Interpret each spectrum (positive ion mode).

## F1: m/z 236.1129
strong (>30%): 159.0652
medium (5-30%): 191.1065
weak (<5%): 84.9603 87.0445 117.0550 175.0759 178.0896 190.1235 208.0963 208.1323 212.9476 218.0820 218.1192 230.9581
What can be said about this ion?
Likely triacetin, CC(=O)OCC(COC(C)=O)OC(C)=O (C9H14O6, [M+NH4]+). (p = 0.77). It comes off at 5.3 min.
Ranked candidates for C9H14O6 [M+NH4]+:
triacetin, CC(=O)OCC(COC(C)=O)OC(C)=O, p=0.77
none of these, p=0.23
Peak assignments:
159.0652 C7H11O4+ (loss of C2H7NO2)

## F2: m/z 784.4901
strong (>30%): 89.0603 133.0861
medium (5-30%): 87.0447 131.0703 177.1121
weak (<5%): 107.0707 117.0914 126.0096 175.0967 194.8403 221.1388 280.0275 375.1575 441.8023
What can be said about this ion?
Likely HO-PEG17-OH, OCCOCCOCCOCCOCCOCCOCCOCCOCCOCCOCCOCCOCCOCCOCCOCCOCCO (C34H70O18, [M+NH4]+). Class: Organooxygen compounds. (p = 0.87). It comes off at 5.3 min.
Ranked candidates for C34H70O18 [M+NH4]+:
HO-PEG17-OH, OCCOCCOCCOCCOCCOCCOCCOCCOCCOCCOCCOCCOCCOCCOCCOCCOCCO, p=0.87
none of these, p=0.13
Peak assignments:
177.1121 C8H17O4+ (*CCOCCOCCOCCO)
133.0861 C6H13O3+ (*CCOCCOCCO)
131.0703 C6H11O3+
89.0603 C4H9O2+ (*CCOCCO)
87.0447 C4H7O2+

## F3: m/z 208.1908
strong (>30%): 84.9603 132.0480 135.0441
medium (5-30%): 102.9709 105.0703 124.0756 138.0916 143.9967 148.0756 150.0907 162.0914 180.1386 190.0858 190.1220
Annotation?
Tentative composition C10H26NO3+. The call may need more than this one scan. It comes off at 5.4 min.

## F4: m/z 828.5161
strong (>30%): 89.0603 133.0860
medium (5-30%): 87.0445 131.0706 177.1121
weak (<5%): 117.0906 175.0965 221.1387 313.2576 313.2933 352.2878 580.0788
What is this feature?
[M+NH4]+ of C36H74O19; best candidate, uncertain: OCCOCCOCCOCCOCCOCCOCCOCCOCCOCCOCCOCCOCCOCCOCCOCCOCCOCCO. (p = 0.70). It comes off at 5.4 min.
Ranked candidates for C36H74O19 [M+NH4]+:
OCCOCCOCCOCCOCCOCCOCCOCCOCCOCCOCCOCCOCCOCCOCCOCCOCCOCCO, p=0.70
none of these, p=0.30
Peak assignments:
177.1121 C8H17O4+
133.0860 C6H13O3+
131.0706 C6H11O3+
89.0603 C4H9O2+
87.0445 C4H7O2+

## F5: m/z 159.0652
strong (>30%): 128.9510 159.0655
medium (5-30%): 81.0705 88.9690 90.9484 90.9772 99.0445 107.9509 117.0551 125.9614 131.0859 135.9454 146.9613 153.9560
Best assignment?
The ion is C7H11O4+. A better scan would help confirm this. It comes off at 5.5 min.

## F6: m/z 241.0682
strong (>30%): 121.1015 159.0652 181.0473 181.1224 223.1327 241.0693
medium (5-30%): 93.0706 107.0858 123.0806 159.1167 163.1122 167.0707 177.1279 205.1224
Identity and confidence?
[M+Na]+ of C9H14O6; a weak lead is triacetin, CC(=O)OCC(COC(C)=O)OC(C)=O or something close to it. (p = 0.68). It comes off at 5.5 min.
Ranked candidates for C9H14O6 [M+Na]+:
triacetin, CC(=O)OCC(COC(C)=O)OC(C)=O, p=0.31
none of these, p=0.69
Peak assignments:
241.0693 C9H14NaO6+ (precursor)
181.0473 C7H10NaO4+ (loss of C2H4O2)
167.0707 C9H11O3+ (loss of H3NaO3)
159.0652 C7H11O4+ (loss of C2H3NaO2)
123.0806 C8H11O+ (loss of CH3NaO5)
93.0706 C7H9+ (loss of C2H5NaO6)

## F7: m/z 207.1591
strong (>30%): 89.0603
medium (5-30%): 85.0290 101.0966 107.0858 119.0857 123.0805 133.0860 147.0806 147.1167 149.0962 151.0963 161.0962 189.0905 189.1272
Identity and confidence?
[M+H]+ of C10H22O4; a weak lead is Triethylene glycol monobutyl ether, CCCCOCCOCCOCCO or something close to it. (p = 0.62). It comes off at 5.7 min.
Peak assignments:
151.0963 C6H15O4+ (loss of C4H8)
133.0860 C6H13O3+ (loss of C4H10O)
123.0805 C8H11O+ (loss of C2H12O3)
119.0857 C9H11+ (loss of CH12O4)
107.0858 C8H11+ (loss of C2H12O4)
101.0966 C6H13O+ (loss of C4H10O3)
89.0603 C4H9O2+ (loss of C6H14O2)
85.0290 C4H5O2+ (loss of C6H18O2)

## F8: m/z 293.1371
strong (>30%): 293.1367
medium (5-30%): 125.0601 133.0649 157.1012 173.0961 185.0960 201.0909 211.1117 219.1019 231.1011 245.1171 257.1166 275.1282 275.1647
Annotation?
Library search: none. No formula scored well. Precursor loses H2O to 275.1282, 2 H2O to 257.1166. Fragments with one fitting formula: 157.1012 C12H13+, 125.0601 C7H9O2+. It comes off at 5.9 min.

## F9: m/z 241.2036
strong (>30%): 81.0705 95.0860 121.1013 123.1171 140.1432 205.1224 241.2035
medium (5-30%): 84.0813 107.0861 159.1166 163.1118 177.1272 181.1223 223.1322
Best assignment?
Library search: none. No formula scored well. Fragments with one fitting formula: 140.1432 C9H18N+, 84.0813 C5H10N+. Often a marker: 84.0813 (lysine or pipecolate immonium); isomers are possible. It comes off at 5.9 min.

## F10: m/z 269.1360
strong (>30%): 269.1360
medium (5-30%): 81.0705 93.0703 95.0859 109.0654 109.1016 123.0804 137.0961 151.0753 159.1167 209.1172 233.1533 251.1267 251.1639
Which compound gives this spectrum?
Tentative composition C12H22NaO5+. This ion alone may not settle the call. (p = 0.88). It comes off at 5.9 min.
Peak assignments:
269.1360 C12H22NaO5+ (precursor)
251.1267 C12H20NaO4+ (loss of H2O)
209.1172 C12H17O3+ (loss of H5NaO2)
151.0753 C9H11O2+ (loss of C3H11NaO3)
137.0961 C9H13O+ (loss of C3H9NaO4)
123.0804 C8H11O+ (loss of C4H11NaO4)
109.1016 C8H13+ (loss of C4H9NaO5)
109.0654 C7H9O+ (loss of C5H13NaO4)
95.0859 C7H11+ (loss of C5H11NaO5)
93.0703 C7H9+ (loss of C5H13NaO5)
81.0705 C6H9+ (loss of C6H13NaO5)

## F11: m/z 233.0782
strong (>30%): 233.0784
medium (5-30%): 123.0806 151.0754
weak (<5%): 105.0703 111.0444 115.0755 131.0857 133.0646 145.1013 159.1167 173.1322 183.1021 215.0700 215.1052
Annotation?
Tentative composition C11H14NaO4+. (p = 0.50). It comes off at 6.0 min.
Peak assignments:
233.0784 C11H14NaO4+ (precursor)
151.0754 C9H11O2+ (loss of C2H3NaO2)
133.0646 C9H9O+ (loss of C2H5NaO3)
131.0857 C10H11+ (loss of CH3NaO4)
123.0806 C8H11O+ (loss of C3H3NaO3)
115.0755 C6H11O2+ (loss of C5H3NaO2)
111.0444 C6H7O2+ (loss of C5H7NaO2)
105.0703 C8H9+ (loss of C3H5NaO4)

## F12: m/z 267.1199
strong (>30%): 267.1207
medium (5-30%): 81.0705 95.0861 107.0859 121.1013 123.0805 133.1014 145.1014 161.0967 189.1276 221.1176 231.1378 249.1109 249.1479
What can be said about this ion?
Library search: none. No formula scored well. Precursor loses H2O to 249.1109. Fragments with one fitting formula: 123.0805 C8H11O+, 121.1013 C9H13+, 107.0859 C8H11+, 95.0861 C7H11+, 81.0705 C6H9+. It comes off at 6.1 min.

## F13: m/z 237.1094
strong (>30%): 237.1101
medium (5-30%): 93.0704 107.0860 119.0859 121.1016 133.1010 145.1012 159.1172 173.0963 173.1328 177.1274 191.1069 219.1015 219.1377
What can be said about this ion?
Tentative composition C11H18NaO4+. (p = 0.59). It comes off at 6.1 min.
Peak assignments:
237.1101 C11H18NaO4+ (precursor)
145.1012 C11H13+ (loss of H5NaO4)
133.1010 C10H13+ (loss of CH5NaO4)
121.1016 C9H13+ (loss of C2H5NaO4)
119.0859 C9H11+ (loss of C2H7NaO4)
107.0860 C8H11+ (loss of C3H7NaO4)
93.0704 C7H9+ (loss of C4H9NaO4)

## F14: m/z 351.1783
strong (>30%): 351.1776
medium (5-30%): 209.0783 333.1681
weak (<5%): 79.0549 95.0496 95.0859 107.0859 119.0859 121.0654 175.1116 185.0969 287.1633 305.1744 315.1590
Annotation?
Tentative composition C17H28NaO6+. A better scan would help confirm this. (p = 0.60). It comes off at 6.2 min.
Peak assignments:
351.1776 C17H28NaO6+ (precursor)
333.1681 C17H26NaO5+ (loss of H2O)
287.1633 C16H24NaO3+ (loss of CH2O2 + H2O)
209.0783 C9H14NaO4+ (loss of C8H14O2)
185.0969 C13H13O+ (loss of C4H15NaO5)
175.1116 C12H15O+ (loss of C5H13NaO5)
121.0654 C8H9O+
119.0859 C9H11+
107.0859 C8H11+
95.0859 C7H11+
95.0496 C6H7O+
79.0549 C6H7+

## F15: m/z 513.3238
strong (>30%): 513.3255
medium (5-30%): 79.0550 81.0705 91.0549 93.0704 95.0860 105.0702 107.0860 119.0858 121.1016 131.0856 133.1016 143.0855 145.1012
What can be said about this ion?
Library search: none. Formula candidates: C28H49O6S+ 0.80. Top candidate: [M+H]+ of C28H48O6S. Under C28H49O6S+: fragments: 145.1012 C11H13+, 143.0855 C11H11+, 133.1016 C10H13+, 131.0856 C10H11+, 121.1016 C9H13+, 119.0858 C9H11+, 107.0860 C8H11+, 105.0702 C8H9+, 95.0860 C7H11+, 93.0704 C7H9+, 91.0549 C7H7+, 81.0705 C6H9+, 79.0550 C6H7+. It comes off at 6.2 min.

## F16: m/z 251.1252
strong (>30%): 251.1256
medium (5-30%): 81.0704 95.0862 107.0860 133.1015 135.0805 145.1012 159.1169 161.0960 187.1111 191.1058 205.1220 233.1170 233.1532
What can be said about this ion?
Likely formula C12H20O4 ([M+Na]+, ion C12H20NaO4+). (p = 0.88). It comes off at 6.2 min.
Peak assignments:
251.1256 C12H20NaO4+ (precursor)
161.0960 C11H13O+ (loss of CH7NaO3)
159.1169 C12H15+ (loss of H5NaO4)
145.1012 C11H13+ (loss of CH7NaO4)
135.0805 C9H11O+ (loss of C3H9NaO3)
133.1015 C10H13+ (loss of C2H7NaO4)
107.0860 C8H11+ (loss of C4H9NaO4)
95.0862 C7H11+ (loss of C5H9NaO4)
81.0704 C6H9+ (loss of C6H11NaO4)

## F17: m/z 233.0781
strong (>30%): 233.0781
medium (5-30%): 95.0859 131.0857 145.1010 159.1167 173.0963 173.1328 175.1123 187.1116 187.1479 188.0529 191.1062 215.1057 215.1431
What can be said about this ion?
Likely formula C11H14O4 ([M+Na]+, ion C11H14NaO4+). It comes off at 6.3 min.

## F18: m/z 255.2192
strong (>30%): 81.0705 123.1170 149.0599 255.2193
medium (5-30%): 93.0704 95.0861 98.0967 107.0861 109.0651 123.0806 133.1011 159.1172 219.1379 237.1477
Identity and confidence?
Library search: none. No formula scored well. Fragments with one fitting formula: 98.0967 C6H12N+. It comes off at 6.4 min.

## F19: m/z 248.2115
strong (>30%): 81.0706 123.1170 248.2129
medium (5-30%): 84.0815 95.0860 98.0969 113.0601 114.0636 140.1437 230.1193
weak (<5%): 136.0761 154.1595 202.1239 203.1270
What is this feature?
Tentative composition C15H26N3+. (p = 0.70). It comes off at 6.4 min.
Peak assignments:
248.2129 C15H26N3+ (precursor)
154.1595 C10H20N+ (loss of C5H6N2)
140.1437 C9H18N+ (loss of C6H8N2)
123.1170 C9H15+ (loss of C6H11N3)
98.0969 C6H12N+ (loss of C9H14N2)
95.0860 C7H11+ (loss of C8H15N3)
84.0815 C5H10N+ (loss of C10H16N2)
81.0706 C6H9+ (loss of C9H17N3)

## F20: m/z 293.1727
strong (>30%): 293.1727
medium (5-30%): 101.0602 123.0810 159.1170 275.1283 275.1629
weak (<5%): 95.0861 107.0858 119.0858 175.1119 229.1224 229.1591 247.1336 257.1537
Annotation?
Likely formula C15H26O4 ([M+Na]+, ion C15H26NaO4+). (p = 0.75). It comes off at 6.4 min.
Peak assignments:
293.1727 C15H26NaO4+ (precursor)
275.1629 C15H24NaO3+ (loss of H2O)
175.1119 C12H15O+ (loss of C3H11NaO3)
159.1170 C12H15+ (loss of C3H11NaO4)
123.0810 C8H11O+ (loss of C7H15NaO3)
119.0858 C9H11+ (loss of C6H15NaO4)
107.0858 C8H11+ (loss of C7H15NaO4)
101.0602 C5H9O2+ (loss of C10H17NaO2)
95.0861 C7H11+ (loss of C8H15NaO4)

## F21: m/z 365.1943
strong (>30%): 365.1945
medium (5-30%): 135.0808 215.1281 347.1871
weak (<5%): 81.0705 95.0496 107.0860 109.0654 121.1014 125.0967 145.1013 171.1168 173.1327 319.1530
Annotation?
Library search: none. Formula candidates: C18H30NaO6+ 0.19. Precursor loses C2H6O to 319.1530. Fragments with one fitting formula: 173.1327 C13H17+, 171.1168 C13H15+, 145.1013 C11H13+, 135.0808 C9H11O+, 125.0967 C8H13O+, 121.1014 C9H13+, 109.0654 C7H9O+, 107.0860 C8H11+, 95.0496 C6H7O+, 81.0705 C6H9+. It comes off at 6.4 min.

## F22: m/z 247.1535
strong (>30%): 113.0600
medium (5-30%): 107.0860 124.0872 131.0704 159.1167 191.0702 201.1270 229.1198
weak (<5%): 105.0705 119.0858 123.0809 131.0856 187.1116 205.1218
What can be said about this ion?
Likely formula C12H22O5 ([M+H]+, ion C12H23O5+). (p = 0.76). It comes off at 6.5 min.
Peak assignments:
131.0856 C10H11+ (loss of C2H12O5)
131.0704 C6H11O3+ (loss of C6H12O2)
119.0858 C9H11+ (loss of C3H12O5)
113.0600 C6H9O2+ (loss of C6H14O3)
107.0860 C8H11+ (loss of C4H12O5)

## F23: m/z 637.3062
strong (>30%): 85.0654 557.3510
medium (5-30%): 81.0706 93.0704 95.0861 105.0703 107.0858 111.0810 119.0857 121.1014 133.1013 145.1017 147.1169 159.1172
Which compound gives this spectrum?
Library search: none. No formula scored well. Precursor loses SO3 to 557.3510. Fragments with one fitting formula: 159.1172 C12H15+, 147.1169 C11H15+, 145.1017 C11H13+, 133.1013 C10H13+, 121.1014 C9H13+, 119.0857 C9H11+, 111.0810 C7H11O+, 107.0858 C8H11+, 105.0703 C8H9+, 95.0861 C7H11+, 93.0704 C7H9+, 85.0654 C5H9O+, 81.0706 C6H9+. It comes off at 6.5 min.

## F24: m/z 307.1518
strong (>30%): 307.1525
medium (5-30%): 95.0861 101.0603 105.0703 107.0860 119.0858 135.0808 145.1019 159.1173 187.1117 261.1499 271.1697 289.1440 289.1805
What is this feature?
Likely formula C15H24O5 ([M+Na]+, ion C15H24NaO5+). This ion alone may not settle the call. (p = 0.80). It comes off at 6.6 min.
Peak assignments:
307.1525 C15H24NaO5+ (precursor)
187.1117 C13H15O+ (loss of C2H9NaO4)
159.1173 C12H15+ (loss of C3H9NaO5)
145.1019 C11H13+ (loss of C4H11NaO5)
135.0808 C9H11O+ (loss of C6H13NaO4)
119.0858 C9H11+ (loss of C6H13NaO5)
107.0860 C8H11+
105.0703 C8H9+
101.0603 C5H9O2+
95.0861 C7H11+

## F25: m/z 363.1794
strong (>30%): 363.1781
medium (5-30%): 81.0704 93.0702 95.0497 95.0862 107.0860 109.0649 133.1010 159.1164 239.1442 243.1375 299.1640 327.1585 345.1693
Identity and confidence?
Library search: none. No formula scored well. Precursor loses H2O to 345.1693, 2 H2O to 327.1585, CH2O2 + H2O to 299.1640. Fragments with one fitting formula: 133.1010 C10H13+, 109.0649 C7H9O+, 107.0860 C8H11+, 95.0862 C7H11+, 95.0497 C6H7O+, 93.0702 C7H9+, 81.0704 C6H9+. It comes off at 6.7 min.

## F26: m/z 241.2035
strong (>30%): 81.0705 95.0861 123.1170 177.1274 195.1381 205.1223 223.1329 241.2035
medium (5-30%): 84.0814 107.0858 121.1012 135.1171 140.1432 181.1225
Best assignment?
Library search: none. No formula scored well. Fragments with one fitting formula: 140.1432 C9H18N+, 84.0814 C5H10N+. Often a marker: 84.0814 (lysine or pipecolate immonium); isomers are possible. It comes off at 6.7 min.

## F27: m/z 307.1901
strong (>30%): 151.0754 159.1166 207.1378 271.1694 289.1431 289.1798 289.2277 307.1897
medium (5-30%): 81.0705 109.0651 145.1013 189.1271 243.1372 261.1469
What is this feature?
The ion is C18H27O4+. (p = 0.99). It comes off at 6.8 min.
Peak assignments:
307.1897 C18H27O4+ (precursor)
289.1798 C18H25O3+ (loss of H2O)
271.1694 C18H23O2+ (loss of 2 H2O)
207.1378 C13H19O2+ (loss of C5H8O2)
189.1271 C13H17O+ (loss of C5H10O3)
159.1166 C12H15+ (loss of C6H12O4)
151.0754 C9H11O2+ (loss of C9H16O2)
145.1013 C11H13+ (loss of C7H14O4)
109.0651 C7H9O+ (loss of C11H18O3)
81.0705 C6H9+

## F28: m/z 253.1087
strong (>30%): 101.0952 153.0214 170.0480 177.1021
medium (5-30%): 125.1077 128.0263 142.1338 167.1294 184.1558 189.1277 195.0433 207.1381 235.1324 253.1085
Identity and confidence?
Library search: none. Formula candidates: C14H13N4O+ 0.31. Fragments with one fitting formula: 125.1077 C7H13N2+. It comes off at 6.9 min.

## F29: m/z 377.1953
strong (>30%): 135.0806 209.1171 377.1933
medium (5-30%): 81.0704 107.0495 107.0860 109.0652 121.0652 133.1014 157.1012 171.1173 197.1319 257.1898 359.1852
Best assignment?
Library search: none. No formula scored well. Precursor loses H2O to 359.1852. Fragments with one fitting formula: 171.1173 C13H15+, 157.1012 C12H13+, 135.0806 C9H11O+, 133.1014 C10H13+, 121.0652 C8H9O+, 109.0652 C7H9O+, 107.0860 C8H11+, 107.0495 C7H7O+, 81.0704 C6H9+. It comes off at 6.9 min.

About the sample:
Source given for the study: environmental samples
MS platform: Q Exactive
Preparation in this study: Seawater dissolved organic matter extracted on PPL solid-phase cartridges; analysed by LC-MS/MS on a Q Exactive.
Sample: setting: coastal survey (MBHUI); extract: PPL solid phase extraction; material: seawater dissolved organic matter (PPL extract)
Data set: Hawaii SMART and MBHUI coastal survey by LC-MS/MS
Tags: DOM, Hawaii, Non-targeted LC-MS/MS
Accession: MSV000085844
